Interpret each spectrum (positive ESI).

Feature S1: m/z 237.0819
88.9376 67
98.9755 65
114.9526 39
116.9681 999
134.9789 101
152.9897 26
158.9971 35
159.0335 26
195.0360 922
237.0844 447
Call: Reads as calcium adduct ion (CaC8H21O3S+). (p = 0.93). Eluted at 186 s.

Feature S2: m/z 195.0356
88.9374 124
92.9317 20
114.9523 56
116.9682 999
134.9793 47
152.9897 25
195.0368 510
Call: Likely inorganic or metal-containing ion. (p = 0.80). Eluted at 224 s.

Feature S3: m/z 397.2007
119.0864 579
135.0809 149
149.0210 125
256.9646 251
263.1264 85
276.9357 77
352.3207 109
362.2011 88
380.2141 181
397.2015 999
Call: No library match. No confident formula. Fragments with one fitting formula: 119.0864 C9H11+. Eluted at 173 s.

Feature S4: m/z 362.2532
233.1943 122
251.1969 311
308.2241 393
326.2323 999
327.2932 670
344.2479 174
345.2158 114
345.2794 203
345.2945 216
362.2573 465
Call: Ion formula C18H36NO6+; adduct and structure open. A better scan would help confirm this. Eluted at 214 s.

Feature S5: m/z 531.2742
119.0858 493 C9H11+
133.0648 98 C9H9O+
235.1509 24
243.1021 19
261.1096 12
263.1269 91 C15H19O4+
307.1198 35 C16H19O6+
397.2023 102 C24H29O5+ (loss of C9H10O)
411.1836 57 C24H27O6+ (loss of C9H12)
531.2739 999 C33H39O6+ (precursor)
Call: Tentative composition C33H39O6+. Another ion of the same compound would help confirm this. (p = 0.72). Eluted at 189 s.

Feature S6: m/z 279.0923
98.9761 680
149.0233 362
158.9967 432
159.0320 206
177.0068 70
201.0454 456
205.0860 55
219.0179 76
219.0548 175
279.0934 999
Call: Likely metal adduct ion. (p = 0.56). Eluted at 219 s.

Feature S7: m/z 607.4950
219.1743 88 C15H23O+
323.2250 999 C19H31O4+
341.2327 241 C19H33O5+
590.4647 30
607.4932 521 C37H67O6+ (precursor)
Call: Tentative composition C37H67O6+. A better scan would help confirm this. (p = 0.79). Eluted at 197 s.

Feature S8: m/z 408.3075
149.0224 636
195.1220 200
220.1703 178 C14H22NO+ (loss of C8H21NaO3)
221.1751 696 C11H25O4+ (loss of C11H18NNa)
250.1798 992 C13H25NNaO2+ (loss of C9H18O2)
266.1703 336
362.3001 230
367.2162 202
391.2833 364 C22H40NaO4+ (loss of NH3)
408.3090 999 C22H43NNaO4+ (precursor)
Call: Tentative composition C22H43NNaO4+. Another ion of the same compound would help confirm this. (p = 0.67). Eluted at 206 s.

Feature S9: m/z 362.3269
57.0723 41
71.0870 36
85.1019 29
95.0856 44 C7H11+
109.1009 28
253.2529 282 C17H33O+ (loss of C3H11NO3)
271.2632 63 C17H35O2+ (loss of C3H9NO2)
327.2900 999 C20H39O3+ (loss of H2O + NH3)
345.3010 501 C20H41O4+ (loss of NH3)
362.3269 74 C20H44NO4+ (precursor)
Call: Probably MG 17:0, C20H40O4, as [M+NH4]+. (p = 0.83). Eluted at 196 s.

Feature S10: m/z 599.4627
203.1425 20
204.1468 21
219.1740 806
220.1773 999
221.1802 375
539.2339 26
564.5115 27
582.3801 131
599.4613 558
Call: Tentative composition C36H64NaO5+. Another ion of the same compound would help confirm this. Eluted at 198 s.

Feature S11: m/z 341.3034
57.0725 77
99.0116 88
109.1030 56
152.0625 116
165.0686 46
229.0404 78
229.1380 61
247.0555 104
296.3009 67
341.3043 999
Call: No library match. No confident formula. Eluted at 226 s.

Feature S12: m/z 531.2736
91.0534 31 C7H7+
119.0860 526 C9H11+
133.0659 127 C9H9O+
133.0970 22
235.1498 48 C18H19+
243.1058 27
307.1155 66
397.1996 97 C24H29O5+ (loss of C9H10O)
411.1844 20
531.2729 999 C33H39O6+ (precursor)
Call: Tentative composition C33H39O6+. Another ion of the same compound would help confirm this. (p = 0.79). Eluted at 220 s.

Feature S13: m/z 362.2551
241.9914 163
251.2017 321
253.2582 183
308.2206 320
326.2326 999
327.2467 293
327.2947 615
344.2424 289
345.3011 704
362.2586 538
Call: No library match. No confident formula. Eluted at 186 s.

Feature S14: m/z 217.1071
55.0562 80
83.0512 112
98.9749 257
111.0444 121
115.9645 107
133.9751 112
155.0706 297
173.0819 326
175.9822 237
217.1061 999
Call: [M+H]+ of C10H16O5; best candidate, uncertain: Lactone G (AA-DEG), O=C1CCCCC(=O)OCCOCCO1. Eluted at 219 s.

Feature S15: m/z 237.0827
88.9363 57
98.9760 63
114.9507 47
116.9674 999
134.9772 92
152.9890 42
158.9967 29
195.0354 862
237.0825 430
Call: Reads as calcium adduct ion (CaC8H21O3S+). (p = 0.93). Eluted at 219 s.

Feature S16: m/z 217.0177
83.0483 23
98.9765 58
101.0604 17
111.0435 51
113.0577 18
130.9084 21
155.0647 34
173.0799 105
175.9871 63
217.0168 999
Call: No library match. No confident formula. Eluted at 203 s.

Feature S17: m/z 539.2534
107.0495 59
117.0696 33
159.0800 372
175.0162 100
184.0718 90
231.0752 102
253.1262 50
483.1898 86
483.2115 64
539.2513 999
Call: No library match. No confident formula. Mass differences fit C4H8 to 483.1898. Eluted at 183 s.

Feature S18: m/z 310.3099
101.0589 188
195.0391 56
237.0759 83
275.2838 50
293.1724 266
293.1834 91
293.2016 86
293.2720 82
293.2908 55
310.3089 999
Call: Tentative composition C20H40NO+. A better scan would help confirm this. Eluted at 224 s.

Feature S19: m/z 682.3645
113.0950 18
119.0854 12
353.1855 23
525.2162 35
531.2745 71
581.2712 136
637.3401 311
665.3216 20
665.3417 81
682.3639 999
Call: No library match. Ranked ion formulas (unconfirmed): C44H48N3O4+ (100% of fragment height). Mass differences fit NH3 to 665.3417. Eluted at 213 s.

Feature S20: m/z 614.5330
245.2260 162 C18H29+
263.2375 283 C18H31O+
281.2476 872 C18H33O2+
299.2607 347 C18H35O3+
317.2697 631 C18H37O4+
554.2607 110
561.4893 373 C36H65O4+ (loss of 2 H2O + NH3)
579.4954 999 C36H67O5+ (loss of H2O + NH3)
597.5062 583 C36H69O6+ (loss of NH3)
614.5320 234 C36H72NO6+ (precursor)
Call: Likely formula C36H68O6 ([M+NH4]+, ion C36H72NO6+). (p = 0.89). Eluted at 187 s.

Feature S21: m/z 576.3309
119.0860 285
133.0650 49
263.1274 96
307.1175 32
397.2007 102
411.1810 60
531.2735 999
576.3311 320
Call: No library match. Ranked ion formulas (unconfirmed): C28H51NO9P+ (100% of fragment height); C35H46NO6+ (100% of fragment height). Mass differences fit C2H7N to 531.2735. Fragments with one fitting formula: 119.0860 C9H11+. Eluted at 187 s.

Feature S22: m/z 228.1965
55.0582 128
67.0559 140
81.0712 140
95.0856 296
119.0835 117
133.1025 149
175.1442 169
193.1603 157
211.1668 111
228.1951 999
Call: Ion formula C13H26NO2+; adduct and structure open. A better scan would help confirm this. Eluted at 203 s.

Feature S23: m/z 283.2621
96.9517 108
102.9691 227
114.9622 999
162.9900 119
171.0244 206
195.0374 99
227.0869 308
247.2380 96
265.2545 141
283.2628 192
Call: Tentative composition C18H35O2+. Much of the strong signal is not assigned to this ion. Eluted at 192 s.

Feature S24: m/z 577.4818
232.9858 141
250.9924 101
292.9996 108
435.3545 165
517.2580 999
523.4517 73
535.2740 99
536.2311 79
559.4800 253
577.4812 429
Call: Tentative composition C36H65O5+. Another ion of the same compound would help confirm this. Much of the strong signal is not assigned to this ion. Eluted at 197 s.

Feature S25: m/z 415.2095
59.0621 15
85.0310 9
119.0867 273 C9H11+
135.0761 69
232.9747 68
232.9859 30
295.1918 34 C17H27O4+ (loss of C5H5NaO2)
397.2176 39
398.2956 98
415.2079 999 C22H32NaO6+ (precursor)
Call: Tentative composition C22H32NaO6+. (p = 0.83). Eluted at 189 s.

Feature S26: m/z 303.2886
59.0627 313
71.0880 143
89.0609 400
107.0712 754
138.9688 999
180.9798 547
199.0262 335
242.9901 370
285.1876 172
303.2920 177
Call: Tentative composition C18H39O3+. A better scan would help confirm this. Eluted at 177 s.

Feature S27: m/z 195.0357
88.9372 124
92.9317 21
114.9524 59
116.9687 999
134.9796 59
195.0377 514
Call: Likely inorganic or metal-containing ion. (p = 0.80). Eluted at 203 s.

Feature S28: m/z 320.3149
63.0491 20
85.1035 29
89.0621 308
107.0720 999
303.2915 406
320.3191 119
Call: Ion formula C18H42NO3+; adduct and structure open. Eluted at 173 s.

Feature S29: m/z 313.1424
91.0553 999 C7H7+
149.0243 831 C8H5O3+ (loss of C11H16O)
161.0878 66
205.0849 236 C12H13O3+ (loss of C7H8O)
295.1821 112
295.2924 22
296.1870 179
313.1470 364 C19H21O4+ (precursor)
Call: [M+H]+ of C19H20O4; probably Benzyl butyl phthalate, CCCCOC(=O)c1ccccc1C(=O)OCc1ccccc1 or a near isomer. Class: Benzene and substituted derivatives. (p = 0.80). Eluted at 193 s.
Candidates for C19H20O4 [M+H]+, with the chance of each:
  Benzyl butyl phthalate, CCCCOC(=O)c1ccccc1C(=O)OCc1ccccc1 44%
  none of these 56%

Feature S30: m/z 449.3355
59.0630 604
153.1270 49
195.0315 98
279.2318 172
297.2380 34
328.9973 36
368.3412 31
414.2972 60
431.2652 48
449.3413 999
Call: Tentative composition C26H45N2O4+. A better scan would help confirm this. Eluted at 222 s.

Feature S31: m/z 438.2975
89.0620 59
112.9977 57
133.0858 74
169.0254 702 C4H10O5P+
195.0322 57
239.1505 250
403.2419 38
421.2743 999 C21H42O6P+ (loss of NH3)
421.3452 200
438.2936 185
Call: Tentative composition C21H45NO6P+. This spectrum alone may not be enough to confirm it. (p = 0.62). Eluted at 204 s.

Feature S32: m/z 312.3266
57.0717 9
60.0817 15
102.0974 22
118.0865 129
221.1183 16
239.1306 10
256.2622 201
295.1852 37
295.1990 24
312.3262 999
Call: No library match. No confident formula. Fragments with one fitting formula: 60.0817 C3H10N+. Eluted at 229 s.

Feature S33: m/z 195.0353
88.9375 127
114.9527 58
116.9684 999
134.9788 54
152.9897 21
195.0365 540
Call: Likely inorganic or metal-containing ion. (p = 0.80). Eluted at 182 s.

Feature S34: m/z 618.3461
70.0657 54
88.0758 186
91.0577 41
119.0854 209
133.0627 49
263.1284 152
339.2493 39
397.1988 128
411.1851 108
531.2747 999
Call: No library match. No confident formula. Fragments with one fitting formula: 88.0758 C4H10NO+, 70.0657 C4H8N+. Eluted at 174 s.

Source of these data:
Sample origin: Homo sapiens
Sample metadata: time: 3 months; method: positive mode; treatment: aromatase inhibitor therapy; material: serum; clinical group: stopped therapy within 6 months due to arthralgia
Dataset: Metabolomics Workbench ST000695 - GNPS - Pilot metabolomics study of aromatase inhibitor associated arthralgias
